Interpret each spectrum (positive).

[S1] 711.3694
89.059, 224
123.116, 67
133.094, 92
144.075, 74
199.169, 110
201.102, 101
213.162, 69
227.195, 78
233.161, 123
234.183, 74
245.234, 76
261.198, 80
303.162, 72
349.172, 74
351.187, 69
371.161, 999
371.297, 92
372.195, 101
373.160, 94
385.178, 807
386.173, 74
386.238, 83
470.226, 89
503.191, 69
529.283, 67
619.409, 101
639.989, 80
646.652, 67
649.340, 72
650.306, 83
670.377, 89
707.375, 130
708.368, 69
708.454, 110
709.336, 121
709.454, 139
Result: Fragments with one fitting formula: 123.116 C9H15+, 89.059 C4H9O2+. It comes off at 347 s.

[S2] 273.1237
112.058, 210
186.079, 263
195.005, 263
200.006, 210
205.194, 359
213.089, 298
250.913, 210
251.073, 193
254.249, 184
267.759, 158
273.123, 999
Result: Tentative composition C15H17N2O3+. This scan alone may not settle the call. It comes off at 134 s.

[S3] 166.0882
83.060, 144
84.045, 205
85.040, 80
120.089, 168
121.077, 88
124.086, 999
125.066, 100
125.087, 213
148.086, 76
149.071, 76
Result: Fragments with one fitting formula: 84.045 C4H6NO+. It comes off at 507 s.

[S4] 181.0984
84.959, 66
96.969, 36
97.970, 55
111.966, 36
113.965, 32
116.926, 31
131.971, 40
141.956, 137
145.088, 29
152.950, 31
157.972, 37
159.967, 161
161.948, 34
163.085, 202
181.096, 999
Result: Tentative composition C9H13N2O2+. This scan alone may not settle the call. It comes off at 73 s.

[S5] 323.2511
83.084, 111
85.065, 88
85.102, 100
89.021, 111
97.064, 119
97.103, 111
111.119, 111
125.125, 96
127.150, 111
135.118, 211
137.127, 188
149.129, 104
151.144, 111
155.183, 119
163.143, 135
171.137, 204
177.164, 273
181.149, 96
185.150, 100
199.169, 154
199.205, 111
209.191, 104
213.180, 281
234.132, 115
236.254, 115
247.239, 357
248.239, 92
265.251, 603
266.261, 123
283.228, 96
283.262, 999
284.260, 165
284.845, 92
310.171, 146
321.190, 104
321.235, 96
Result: Fragments with one fitting formula: 163.143 C7H19N2O2+, 85.102 C6H13+. It comes off at 394 s.

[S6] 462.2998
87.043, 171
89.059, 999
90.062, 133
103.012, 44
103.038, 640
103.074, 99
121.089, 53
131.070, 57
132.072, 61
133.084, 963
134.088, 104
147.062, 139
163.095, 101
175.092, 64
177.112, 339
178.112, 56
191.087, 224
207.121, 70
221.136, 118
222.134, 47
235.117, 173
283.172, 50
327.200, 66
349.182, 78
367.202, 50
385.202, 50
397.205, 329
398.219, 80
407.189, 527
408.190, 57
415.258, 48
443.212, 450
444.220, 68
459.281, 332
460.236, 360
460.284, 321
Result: Fragments with one fitting formula: 103.038 C4H7O3+, 89.059 C4H9O2+. It comes off at 173 s.

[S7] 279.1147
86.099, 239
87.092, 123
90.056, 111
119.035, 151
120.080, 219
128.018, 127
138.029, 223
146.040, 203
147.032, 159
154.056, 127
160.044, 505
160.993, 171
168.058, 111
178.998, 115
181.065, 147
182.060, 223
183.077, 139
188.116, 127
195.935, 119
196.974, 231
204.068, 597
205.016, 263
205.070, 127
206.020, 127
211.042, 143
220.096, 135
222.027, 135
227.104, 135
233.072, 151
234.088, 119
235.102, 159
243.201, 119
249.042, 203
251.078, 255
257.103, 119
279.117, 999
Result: Losses from the precursor: C2H6O to 233.072. Fragments with one fitting formula: 138.029 C5H4N3O2+, 120.080 C8H10N+, 87.092 C4H11N2+. It comes off at 180 s.

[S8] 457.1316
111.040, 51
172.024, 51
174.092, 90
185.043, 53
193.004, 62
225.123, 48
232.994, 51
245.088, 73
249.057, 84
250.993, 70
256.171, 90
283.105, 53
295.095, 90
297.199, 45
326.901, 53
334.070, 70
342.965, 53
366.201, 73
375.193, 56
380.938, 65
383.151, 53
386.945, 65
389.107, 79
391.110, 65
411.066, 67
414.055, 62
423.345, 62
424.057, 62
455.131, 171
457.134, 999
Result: Tentative composition C18H26NaO12+. This scan alone may not settle the call. It comes off at 126 s.

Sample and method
Sample origin: Homo sapiens
MS platform: maXis impact HD
Run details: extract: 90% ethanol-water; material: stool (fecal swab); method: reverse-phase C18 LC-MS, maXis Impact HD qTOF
Project: American Gut Phase 1 - Metabolomics
